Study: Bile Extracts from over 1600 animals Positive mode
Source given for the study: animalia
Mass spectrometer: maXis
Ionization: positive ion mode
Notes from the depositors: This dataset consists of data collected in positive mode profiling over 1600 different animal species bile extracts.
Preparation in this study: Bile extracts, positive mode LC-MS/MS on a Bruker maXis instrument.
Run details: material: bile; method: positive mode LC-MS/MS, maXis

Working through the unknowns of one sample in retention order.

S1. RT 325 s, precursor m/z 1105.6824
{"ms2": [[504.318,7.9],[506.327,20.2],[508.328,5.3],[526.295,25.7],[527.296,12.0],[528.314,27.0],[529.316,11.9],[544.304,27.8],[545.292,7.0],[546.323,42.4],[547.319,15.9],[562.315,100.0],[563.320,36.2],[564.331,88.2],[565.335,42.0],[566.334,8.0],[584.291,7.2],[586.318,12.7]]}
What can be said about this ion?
Best ion formula, uncertain: C58H102N2NaO12S2+. Much of the strong signal is not assigned to this ion.

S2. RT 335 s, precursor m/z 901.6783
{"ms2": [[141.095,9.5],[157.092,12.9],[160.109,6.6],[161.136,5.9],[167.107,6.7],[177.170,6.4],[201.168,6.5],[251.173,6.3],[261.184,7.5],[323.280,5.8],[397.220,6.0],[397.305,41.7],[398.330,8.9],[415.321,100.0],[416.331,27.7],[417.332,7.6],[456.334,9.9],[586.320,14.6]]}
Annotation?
Best ion formula, uncertain: C54H93O10+. A better scan would help confirm this.
Structure candidates for C27H46O5 [2M+H]+, most likely first: 3alpha,7alpha,24-trihydroxy-5beta-cholestan-26-oic acid, CC(CCC(O)C(C)C(=O)O)C1CCC2C3C(O)CC4CC(O)CCC4(C)C3CCC12C, p=0.13; CC(CCC(O)C(C)C(=O)O)C1CCC2C3CC(O)C4CC(O)CCC4(C)C3CCC12C, p=0.04; 3alpha,12alpha,24R-Trihydroxy-5beta-cholestan-26-oic acid, CC(CCC(O)C(C)C(=O)O)C1CCC2C3CCC4CC(O)CCC4(C)C3CC(O)C12C, p=0.04; none of these, p=0.79
Annotated peaks: 167.107 = C10H15O2+; 261.184 = C17H25O2+; 397.220 = C21H33O7+; 415.321 = C27H43O3+

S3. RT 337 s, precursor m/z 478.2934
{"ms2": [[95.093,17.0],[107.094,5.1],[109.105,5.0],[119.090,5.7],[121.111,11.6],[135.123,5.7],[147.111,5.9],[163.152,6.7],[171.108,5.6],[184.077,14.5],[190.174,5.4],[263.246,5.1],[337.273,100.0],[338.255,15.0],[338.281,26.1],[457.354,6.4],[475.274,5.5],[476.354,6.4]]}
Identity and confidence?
Best ion formula, uncertain: C23H45NO7P+. Likely class: Glycerophospholipids.
Annotated peaks: 184.077 = C12H10NO+; 337.273 = C21H37O3+ (loss of C2H8NO4P); 338.281 = C17H41NO3P+ (loss of C6H4O4)

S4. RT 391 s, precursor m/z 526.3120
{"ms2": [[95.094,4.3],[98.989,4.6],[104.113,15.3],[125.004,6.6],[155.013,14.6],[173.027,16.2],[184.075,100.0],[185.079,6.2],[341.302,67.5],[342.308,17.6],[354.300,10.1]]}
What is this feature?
A weak lead: LPS 18:0, C24H48NO9P, [M+H]+.
Annotated peaks: 184.075 = C12H10NO+; 341.302 = C21H41O3+ (loss of C3H8NO6P); 354.300 = C21H40NO3+ (loss of C3H9O6P)

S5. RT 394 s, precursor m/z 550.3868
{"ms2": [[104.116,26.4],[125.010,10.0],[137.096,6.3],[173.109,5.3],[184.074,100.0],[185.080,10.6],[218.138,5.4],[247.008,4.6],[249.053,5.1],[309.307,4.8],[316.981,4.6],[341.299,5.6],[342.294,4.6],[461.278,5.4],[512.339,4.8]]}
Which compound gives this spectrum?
Best ion formula, uncertain: C28H57NO7P+.
Annotated peaks: 137.096 = C9H13O+; 218.138 = C10H20NO4+

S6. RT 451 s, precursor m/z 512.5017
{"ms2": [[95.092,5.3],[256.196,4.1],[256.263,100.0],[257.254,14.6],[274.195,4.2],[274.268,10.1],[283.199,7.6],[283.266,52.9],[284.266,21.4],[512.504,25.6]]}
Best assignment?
The ion is C32H66NO3+. A better scan would help confirm this.
Structure candidates for C32H65NO3 [M+H]+, most likely first: 2-[dodecyl(2-hydroxyethyl)amino]ethyl hexadecanoate, CCCCCCCCCCCCCCCC(=O)OCCN(CCO)CCCCCCCCCCCC, p=0.10; none of these, p=0.90
Annotated peaks: 256.263 = C16H34NO+; 512.504 = precursor

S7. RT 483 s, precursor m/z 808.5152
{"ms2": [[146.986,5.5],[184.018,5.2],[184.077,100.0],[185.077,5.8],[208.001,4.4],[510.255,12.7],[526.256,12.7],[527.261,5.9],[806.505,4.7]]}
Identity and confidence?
A weak lead: PE 38:3, C43H80NO8P, [M+K]+. This ion alone may not settle the call.
Annotated peaks: 184.077 = C12H10NO+; 510.255 = C21H46KNO8P+

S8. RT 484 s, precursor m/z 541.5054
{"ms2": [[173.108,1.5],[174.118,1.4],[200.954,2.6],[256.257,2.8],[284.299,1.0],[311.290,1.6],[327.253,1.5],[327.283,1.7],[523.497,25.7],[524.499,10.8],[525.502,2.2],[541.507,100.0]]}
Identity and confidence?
Best ion formula, uncertain: C33H66NO4+. The selected precursor is its M+1 isotope peak.

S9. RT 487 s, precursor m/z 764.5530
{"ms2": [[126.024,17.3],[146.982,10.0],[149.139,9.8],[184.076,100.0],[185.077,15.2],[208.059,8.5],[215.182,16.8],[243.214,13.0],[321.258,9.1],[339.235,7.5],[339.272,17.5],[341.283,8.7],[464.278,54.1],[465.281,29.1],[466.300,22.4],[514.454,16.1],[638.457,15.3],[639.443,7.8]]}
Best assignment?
Low-mass fragments fit 149.139 C5H17N4O+. Formula: undetermined. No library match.

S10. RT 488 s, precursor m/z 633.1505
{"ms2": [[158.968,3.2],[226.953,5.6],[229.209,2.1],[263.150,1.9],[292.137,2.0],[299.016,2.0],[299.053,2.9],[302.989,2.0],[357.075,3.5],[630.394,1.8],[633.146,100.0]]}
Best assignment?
Likely siloxane background ion. A better scan would help confirm this.

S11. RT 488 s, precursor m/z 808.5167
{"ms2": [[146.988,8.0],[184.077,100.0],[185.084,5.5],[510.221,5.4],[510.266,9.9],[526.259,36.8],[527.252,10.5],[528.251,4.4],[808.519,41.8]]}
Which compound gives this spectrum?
Probably PE 38:3, C43H80NO8P, as [M+K]+. This ion alone may not settle the call.
Annotated peaks: 527.252 = C25H45KO7P+; 528.251 = C24H44KNO7P+; 808.519 = precursor

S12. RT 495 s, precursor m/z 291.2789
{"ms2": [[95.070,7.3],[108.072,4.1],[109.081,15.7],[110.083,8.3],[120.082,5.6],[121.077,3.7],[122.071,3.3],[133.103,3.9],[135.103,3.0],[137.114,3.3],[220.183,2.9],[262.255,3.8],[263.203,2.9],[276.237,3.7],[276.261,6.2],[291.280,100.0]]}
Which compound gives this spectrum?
The ion is C19H35N2+. A better scan would help confirm this.

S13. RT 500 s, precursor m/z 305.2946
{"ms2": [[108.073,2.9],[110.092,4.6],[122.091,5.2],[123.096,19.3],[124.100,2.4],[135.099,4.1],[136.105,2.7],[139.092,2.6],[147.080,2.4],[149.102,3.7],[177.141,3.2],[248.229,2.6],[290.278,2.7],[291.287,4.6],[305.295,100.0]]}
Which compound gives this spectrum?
Best ion formula, uncertain: C20H37N2+. A better scan would help confirm this.

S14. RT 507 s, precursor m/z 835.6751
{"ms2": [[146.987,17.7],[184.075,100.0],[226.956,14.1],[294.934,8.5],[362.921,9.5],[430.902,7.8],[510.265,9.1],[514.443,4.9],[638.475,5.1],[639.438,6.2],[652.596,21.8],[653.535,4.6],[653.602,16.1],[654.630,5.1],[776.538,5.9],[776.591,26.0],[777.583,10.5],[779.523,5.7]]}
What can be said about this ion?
A weak lead: SM 44:5;O2, C49H91N2O6P, [M+H]+. A better scan would help confirm this.
Annotated peaks: 653.535 = C38H74N2O4P+ (loss of C11H18O2); 776.591 = C46H83NO6P+ (loss of C3H9N); 777.583 = C45H82N2O6P+ (loss of C4H10)

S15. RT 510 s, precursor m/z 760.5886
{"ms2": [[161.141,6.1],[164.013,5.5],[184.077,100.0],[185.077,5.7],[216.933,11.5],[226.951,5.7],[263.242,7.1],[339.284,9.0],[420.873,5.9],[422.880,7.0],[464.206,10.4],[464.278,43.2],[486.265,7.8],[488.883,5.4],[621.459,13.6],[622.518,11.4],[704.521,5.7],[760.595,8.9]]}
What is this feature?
Best ion formula, uncertain: C42H83NO8P+. A better scan would help confirm this.
Annotated peaks: 184.077 = C12H10NO+; 464.278 = C22H43NO7P+; 704.521 = C38H75NO8P+ (loss of C4H8)

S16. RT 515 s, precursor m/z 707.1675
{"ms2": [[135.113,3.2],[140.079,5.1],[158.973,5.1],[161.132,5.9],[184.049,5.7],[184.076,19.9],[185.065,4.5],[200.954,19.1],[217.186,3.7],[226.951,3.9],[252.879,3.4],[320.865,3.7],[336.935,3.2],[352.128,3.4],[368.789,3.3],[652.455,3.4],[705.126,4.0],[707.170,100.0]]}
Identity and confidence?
Likely siloxane background ion. A better scan would help confirm this.

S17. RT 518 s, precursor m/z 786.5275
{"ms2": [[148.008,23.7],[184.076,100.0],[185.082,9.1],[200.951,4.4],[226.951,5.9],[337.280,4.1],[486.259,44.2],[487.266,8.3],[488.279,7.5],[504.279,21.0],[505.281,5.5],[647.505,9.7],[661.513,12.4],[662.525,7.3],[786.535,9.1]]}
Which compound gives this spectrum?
Best ion formula, uncertain: C42H77NO10P+. Likely class: Glycerophospholipids.
Annotated peaks: 184.076 = C12H10NO+; 486.259 = C24H41NO7P+; 487.266 = C21H44O10P+; 488.279 = C24H43NO7P+; 661.513 = C37H74O7P+ (loss of C5H3NO3); 786.535 = precursor

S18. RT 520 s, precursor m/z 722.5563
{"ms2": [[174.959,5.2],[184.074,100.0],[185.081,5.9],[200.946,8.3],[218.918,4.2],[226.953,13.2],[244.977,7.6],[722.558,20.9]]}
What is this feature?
Candidate ion formulas, none certain: C39H82NO6P2+ (score 0.15, explains 64%). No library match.

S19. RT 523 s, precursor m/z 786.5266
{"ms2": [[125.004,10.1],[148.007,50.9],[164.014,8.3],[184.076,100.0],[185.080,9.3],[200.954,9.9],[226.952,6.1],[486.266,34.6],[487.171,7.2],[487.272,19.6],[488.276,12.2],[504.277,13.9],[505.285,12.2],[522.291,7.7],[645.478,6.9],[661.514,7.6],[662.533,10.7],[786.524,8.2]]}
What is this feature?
Best ion formula, uncertain: C42H77NO10P+. Likely class: Glycerophospholipids.
Annotated peaks: 184.076 = C12H10NO+; 488.276 = C24H43NO7P+; 661.514 = C37H74O7P+ (loss of C5H3NO3); 662.533 = C40H72NO6+ (loss of C2H5O4P); 786.524 = precursor

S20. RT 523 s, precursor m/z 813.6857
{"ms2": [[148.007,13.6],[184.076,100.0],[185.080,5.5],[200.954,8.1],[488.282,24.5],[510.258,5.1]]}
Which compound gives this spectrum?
Probably SM 42:2;O2, C47H93N2O6P, as [M+H]+.
Annotated peaks: 184.076 = C12H10NO+

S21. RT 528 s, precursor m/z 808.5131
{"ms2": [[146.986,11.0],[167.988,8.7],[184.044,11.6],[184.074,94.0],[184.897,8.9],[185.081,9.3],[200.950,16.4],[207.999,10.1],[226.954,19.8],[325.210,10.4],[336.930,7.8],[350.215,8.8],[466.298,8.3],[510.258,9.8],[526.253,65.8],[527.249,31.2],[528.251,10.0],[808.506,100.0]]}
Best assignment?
Best ion formula, uncertain: C44H75NO10P+.
Annotated peaks: 184.044 = C4H10NO7+; 185.081 = C9H13O4+; 207.999 = C5H7NO6P+; 350.215 = C16H32NO7+; 526.253 = C26H41NO8P+; 808.506 = precursor

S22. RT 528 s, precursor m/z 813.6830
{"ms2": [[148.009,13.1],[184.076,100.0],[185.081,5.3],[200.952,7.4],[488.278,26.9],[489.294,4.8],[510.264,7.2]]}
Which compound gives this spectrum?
Probably SM 42:2;O2, C47H93N2O6P, as [M+H]+.
Annotated peaks: 184.076 = C12H10NO+

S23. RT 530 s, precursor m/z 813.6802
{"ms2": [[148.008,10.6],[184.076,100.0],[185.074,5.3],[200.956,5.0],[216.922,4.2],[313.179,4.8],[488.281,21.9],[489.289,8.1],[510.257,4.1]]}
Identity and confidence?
Probably SM 42:2;O2, C47H93N2O6P, as [M+H]+.
Annotated peaks: 184.076 = C12H10NO+

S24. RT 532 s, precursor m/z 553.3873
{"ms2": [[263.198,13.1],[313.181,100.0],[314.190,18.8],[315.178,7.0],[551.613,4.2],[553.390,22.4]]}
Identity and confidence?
Best ion formula, uncertain: C30H58NaO5S+.
Structure candidates for C30H58O5S [M+Na]+, most likely first: Didodecyl 3,3'-sulphinylbispropionate, CCCCCCCCCCCCOC(=O)CC[S+]([O-])CCC(=O)OCCCCCCCCCCCC, p=0.35; none of these, p=0.65

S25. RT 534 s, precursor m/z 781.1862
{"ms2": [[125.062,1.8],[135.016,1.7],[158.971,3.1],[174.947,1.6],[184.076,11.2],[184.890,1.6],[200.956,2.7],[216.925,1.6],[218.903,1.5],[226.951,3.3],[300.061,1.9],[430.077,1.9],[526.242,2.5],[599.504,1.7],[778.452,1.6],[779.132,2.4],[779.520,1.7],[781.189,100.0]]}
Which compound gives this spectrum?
Likely siloxane background ion. A better scan would help confirm this.
